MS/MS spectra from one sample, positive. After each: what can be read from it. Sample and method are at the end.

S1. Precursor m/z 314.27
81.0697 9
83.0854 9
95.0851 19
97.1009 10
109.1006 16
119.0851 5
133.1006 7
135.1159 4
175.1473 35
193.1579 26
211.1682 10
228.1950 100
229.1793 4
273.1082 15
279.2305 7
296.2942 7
Low-mass fragments fit 109.1006 C8H13+, 97.1009 C7H13+, 95.0851 C7H11+, 83.0854 C6H11+, 81.0697 C6H9+. Retention time: 596 s.

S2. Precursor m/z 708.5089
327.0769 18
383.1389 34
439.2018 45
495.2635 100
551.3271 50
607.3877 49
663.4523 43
No annotation. Retention time: 639 s.

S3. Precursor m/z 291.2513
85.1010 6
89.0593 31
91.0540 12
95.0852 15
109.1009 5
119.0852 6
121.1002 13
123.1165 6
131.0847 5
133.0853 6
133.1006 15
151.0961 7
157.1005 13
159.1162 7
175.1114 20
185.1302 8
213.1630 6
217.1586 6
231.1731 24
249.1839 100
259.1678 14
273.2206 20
Low-mass fragments fit 151.0961 C6H15O4+, 133.0853 C6H13O3+, 91.0540 C7H7+, 89.0593 C4H9O2+, 85.1010 C6H13+. Possible markers: 89.0593 (polyethylene glycol unit). Retention time: 622 s.

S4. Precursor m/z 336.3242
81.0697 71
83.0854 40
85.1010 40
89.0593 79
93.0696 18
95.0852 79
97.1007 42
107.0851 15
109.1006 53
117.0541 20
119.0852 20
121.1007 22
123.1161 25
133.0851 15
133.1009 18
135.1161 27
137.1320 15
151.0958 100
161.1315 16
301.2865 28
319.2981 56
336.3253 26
Low-mass fragments fit 137.1320 C10H17+, 135.1161 C10H15+, 133.1009 C10H13+, 133.0851 C6H13O3+, 123.1161 C9H15+, 121.1007 C9H13+, 119.0852 C9H11+, 117.0541 C5H9O3+, 109.1006 C8H13+, 107.0851 C8H11+, 97.1007 C7H13+, 95.0852 C7H11+, 93.0696 C7H9+, 89.0593 C4H9O2+, 85.1010 C6H13+, 83.0854 C6H11+, 81.0697 C6H9+. Possible markers: 89.0593 (polyethylene glycol unit). Retention time: 652 s.

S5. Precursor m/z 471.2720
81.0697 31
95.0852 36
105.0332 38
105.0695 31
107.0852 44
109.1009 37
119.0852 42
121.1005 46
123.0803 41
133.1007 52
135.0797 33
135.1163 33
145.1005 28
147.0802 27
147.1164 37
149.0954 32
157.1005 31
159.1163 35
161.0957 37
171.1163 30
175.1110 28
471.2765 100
Low-mass fragments fit 171.1163 C13H15+, 159.1163 C12H15+, 157.1005 C12H13+, 149.0954 C10H13O+, 147.1164 C11H15+, 145.1005 C11H13+, 135.1163 C10H15+, 135.0797 C9H11O+, 133.1007 C10H13+, 123.0803 C8H11O+, 121.1005 C9H13+, 119.0852 C9H11+, 109.1009 C8H13+, 107.0852 C8H11+, 105.0695 C8H9+, 95.0852 C7H11+, 81.0697 C6H9+. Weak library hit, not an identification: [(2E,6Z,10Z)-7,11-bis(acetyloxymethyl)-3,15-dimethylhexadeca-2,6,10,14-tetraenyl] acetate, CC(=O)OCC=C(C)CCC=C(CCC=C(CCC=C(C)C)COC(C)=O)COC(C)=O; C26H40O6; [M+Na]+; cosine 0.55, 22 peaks. Retention time: 578 s.

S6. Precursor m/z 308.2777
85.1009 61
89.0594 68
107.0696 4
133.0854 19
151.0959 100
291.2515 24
Low-mass fragments fit 151.0959 C6H15O4+, 89.0594 C4H9O2+, 85.1009 C6H13+. Possible markers: 89.0594 (polyethylene glycol unit). Retention time: 606 s.

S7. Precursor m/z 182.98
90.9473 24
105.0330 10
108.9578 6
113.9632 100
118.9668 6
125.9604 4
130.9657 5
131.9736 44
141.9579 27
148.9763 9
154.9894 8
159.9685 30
Reads as inorganic or metal-containing ion. Retention time: 600 s.

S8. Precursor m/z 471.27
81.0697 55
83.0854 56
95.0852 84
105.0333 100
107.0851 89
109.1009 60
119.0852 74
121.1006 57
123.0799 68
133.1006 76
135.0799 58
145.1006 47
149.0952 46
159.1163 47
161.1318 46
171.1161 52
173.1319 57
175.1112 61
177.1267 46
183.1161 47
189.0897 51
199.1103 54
Low-mass fragments fit 173.1319 C13H17+, 171.1161 C13H15+, 161.1318 C12H17+, 159.1163 C12H15+, 149.0952 C10H13O+, 145.1006 C11H13+, 135.0799 C9H11O+, 133.1006 C10H13+, 123.0799 C8H11O+, 121.1006 C9H13+, 119.0852 C9H11+, 109.1009 C8H13+, 107.0851 C8H11+, 95.0852 C7H11+, 83.0854 C6H11+, 81.0697 C6H9+. Retention time: 603 s.

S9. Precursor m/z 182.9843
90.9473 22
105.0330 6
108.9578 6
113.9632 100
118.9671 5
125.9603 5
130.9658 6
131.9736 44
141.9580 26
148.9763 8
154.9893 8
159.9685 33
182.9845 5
Likely iron adduct ion: FeC5H7N2O2+. Retention time: 622 s.

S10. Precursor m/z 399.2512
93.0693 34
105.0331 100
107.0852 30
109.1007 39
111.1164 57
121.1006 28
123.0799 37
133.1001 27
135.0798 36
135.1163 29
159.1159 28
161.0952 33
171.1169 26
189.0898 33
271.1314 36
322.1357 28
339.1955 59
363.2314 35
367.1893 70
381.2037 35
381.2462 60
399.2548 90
Low-mass fragments fit 171.1169 C13H15+, 159.1159 C12H15+, 135.1163 C10H15+, 135.0798 C9H11O+, 133.1001 C10H13+, 123.0799 C8H11O+, 121.1006 C9H13+, 111.1164 C8H15+, 109.1007 C8H13+, 107.0852 C8H11+, 93.0693 C7H9+. Retention time: 589 s.

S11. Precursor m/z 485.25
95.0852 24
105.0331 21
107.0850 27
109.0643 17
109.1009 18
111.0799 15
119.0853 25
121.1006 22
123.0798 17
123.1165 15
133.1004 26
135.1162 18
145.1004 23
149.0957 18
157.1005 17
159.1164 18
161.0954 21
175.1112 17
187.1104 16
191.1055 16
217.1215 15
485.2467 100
Low-mass fragments fit 159.1164 C12H15+, 157.1005 C12H13+, 149.0957 C10H13O+, 145.1004 C11H13+, 135.1162 C10H15+, 133.1004 C10H13+, 123.1165 C9H15+, 123.0798 C8H11O+, 121.1006 C9H13+, 119.0853 C9H11+, 111.0799 C7H11O+, 109.1009 C8H13+, 109.0643 C7H9O+, 107.0850 C8H11+, 95.0852 C7H11+. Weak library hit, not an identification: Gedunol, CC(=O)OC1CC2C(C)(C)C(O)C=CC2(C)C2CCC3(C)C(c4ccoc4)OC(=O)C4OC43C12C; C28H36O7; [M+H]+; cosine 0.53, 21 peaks. Retention time: 577 s.

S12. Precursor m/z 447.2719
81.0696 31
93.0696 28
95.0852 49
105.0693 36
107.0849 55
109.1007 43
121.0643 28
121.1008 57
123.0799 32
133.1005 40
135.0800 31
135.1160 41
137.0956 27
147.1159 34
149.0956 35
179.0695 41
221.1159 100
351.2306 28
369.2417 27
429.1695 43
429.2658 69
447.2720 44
Low-mass fragments fit 149.0956 C10H13O+, 147.1159 C11H15+, 137.0956 C9H13O+, 135.1160 C10H15+, 135.0800 C9H11O+, 133.1005 C10H13+, 123.0799 C8H11O+, 121.1008 C9H13+, 121.0643 C8H9O+, 109.1007 C8H13+, 107.0849 C8H11+, 105.0693 C8H9+, 95.0852 C7H11+, 93.0696 C7H9+, 81.0696 C6H9+. Retention time: 590 s.

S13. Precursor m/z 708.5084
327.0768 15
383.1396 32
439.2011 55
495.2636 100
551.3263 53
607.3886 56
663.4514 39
No annotation. Retention time: 645 s.

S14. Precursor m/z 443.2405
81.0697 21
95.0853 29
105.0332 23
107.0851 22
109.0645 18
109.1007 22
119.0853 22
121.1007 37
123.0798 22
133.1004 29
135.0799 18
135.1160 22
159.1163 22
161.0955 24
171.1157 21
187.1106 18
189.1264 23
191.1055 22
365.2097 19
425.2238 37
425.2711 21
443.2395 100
Low-mass fragments fit 171.1157 C13H15+, 159.1163 C12H15+, 135.1160 C10H15+, 135.0799 C9H11O+, 133.1004 C10H13+, 123.0798 C8H11O+, 121.1007 C9H13+, 119.0853 C9H11+, 109.1007 C8H13+, 109.0645 C7H9O+, 107.0851 C8H11+, 95.0853 C7H11+, 81.0697 C6H9+. Retention time: 583 s.

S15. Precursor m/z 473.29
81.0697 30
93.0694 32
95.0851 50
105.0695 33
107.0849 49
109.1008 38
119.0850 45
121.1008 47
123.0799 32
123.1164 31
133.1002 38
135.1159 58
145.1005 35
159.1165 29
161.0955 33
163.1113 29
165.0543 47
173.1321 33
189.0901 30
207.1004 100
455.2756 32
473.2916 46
Low-mass fragments fit 173.1321 C13H17+, 163.1113 C11H15O+, 159.1165 C12H15+, 145.1005 C11H13+, 135.1159 C10H15+, 133.1002 C10H13+, 123.1164 C9H15+, 123.0799 C8H11O+, 121.1008 C9H13+, 119.0850 C9H11+, 109.1008 C8H13+, 107.0849 C8H11+, 105.0695 C8H9+, 95.0851 C7H11+, 93.0694 C7H9+, 81.0697 C6H9+. Retention time: 600 s.

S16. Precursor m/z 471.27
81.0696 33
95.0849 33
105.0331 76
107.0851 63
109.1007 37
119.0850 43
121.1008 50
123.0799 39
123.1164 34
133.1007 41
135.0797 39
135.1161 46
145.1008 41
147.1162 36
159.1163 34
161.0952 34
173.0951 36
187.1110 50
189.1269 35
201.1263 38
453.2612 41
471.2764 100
Low-mass fragments fit 159.1163 C12H15+, 147.1162 C11H15+, 145.1008 C11H13+, 135.1161 C10H15+, 135.0797 C9H11O+, 133.1007 C10H13+, 123.1164 C9H15+, 123.0799 C8H11O+, 121.1008 C9H13+, 119.0850 C9H11+, 109.1007 C8H13+, 107.0851 C8H11+, 95.0849 C7H11+, 81.0696 C6H9+. Retention time: 594 s.

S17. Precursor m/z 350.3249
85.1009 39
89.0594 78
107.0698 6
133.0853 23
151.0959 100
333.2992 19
Low-mass fragments fit 133.0853 C6H13O3+, 107.0698 C4H11O3+, 89.0594 C4H9O2+, 85.1009 C6H13+. Possible markers: 133.0853 (polyethylene glycol unit), 89.0594 (polyethylene glycol unit). Retention time: 655 s.

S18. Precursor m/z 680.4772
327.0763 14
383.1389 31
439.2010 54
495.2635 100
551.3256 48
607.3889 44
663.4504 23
Not annotated. Retention time: 649 s.

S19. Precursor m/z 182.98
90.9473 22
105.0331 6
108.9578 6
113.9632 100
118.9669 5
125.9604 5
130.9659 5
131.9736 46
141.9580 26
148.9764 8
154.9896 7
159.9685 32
Reads as inorganic or metal-containing ion. Retention time: 616 s.

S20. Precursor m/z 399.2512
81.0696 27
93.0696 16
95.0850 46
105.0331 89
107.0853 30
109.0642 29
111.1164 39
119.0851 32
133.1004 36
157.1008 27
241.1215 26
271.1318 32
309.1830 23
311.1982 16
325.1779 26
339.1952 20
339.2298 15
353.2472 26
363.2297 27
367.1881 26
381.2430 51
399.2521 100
Low-mass fragments fit 157.1008 C12H13+, 133.1004 C10H13+, 119.0851 C9H11+, 111.1164 C8H15+, 109.0642 C7H9O+, 107.0853 C8H11+, 95.0850 C7H11+, 93.0696 C7H9+, 81.0696 C6H9+. Retention time: 603 s.

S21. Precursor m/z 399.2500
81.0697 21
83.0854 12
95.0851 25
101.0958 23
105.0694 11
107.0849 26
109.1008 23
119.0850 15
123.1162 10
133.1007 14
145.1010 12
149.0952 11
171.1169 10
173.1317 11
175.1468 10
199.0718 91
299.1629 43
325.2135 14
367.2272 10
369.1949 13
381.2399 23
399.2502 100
Low-mass fragments fit 173.1317 C13H17+, 149.0952 C10H13O+, 145.1010 C11H13+, 133.1007 C10H13+, 123.1162 C9H15+, 119.0850 C9H11+, 109.1008 C8H13+, 107.0849 C8H11+, 105.0694 C8H9+, 101.0958 C6H13O+, 95.0851 C7H11+, 83.0854 C6H11+, 81.0697 C6H9+. Retention time: 636 s.

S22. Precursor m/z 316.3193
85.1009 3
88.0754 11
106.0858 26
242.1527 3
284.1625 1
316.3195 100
Low-mass fragments fit 106.0858 C4H12NO2+, 88.0754 C4H10NO+, 85.1009 C6H13+. Retention time: 592 s.

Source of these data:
Source given for the study: environmental samples
Instrument: Q Exactive
Material: soil dissolved organic matter
Extract: solid phase extraction (PPL), methanol
Method: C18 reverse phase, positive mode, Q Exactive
Setting: Amazon rain-forest soil
Project: Soil DOM
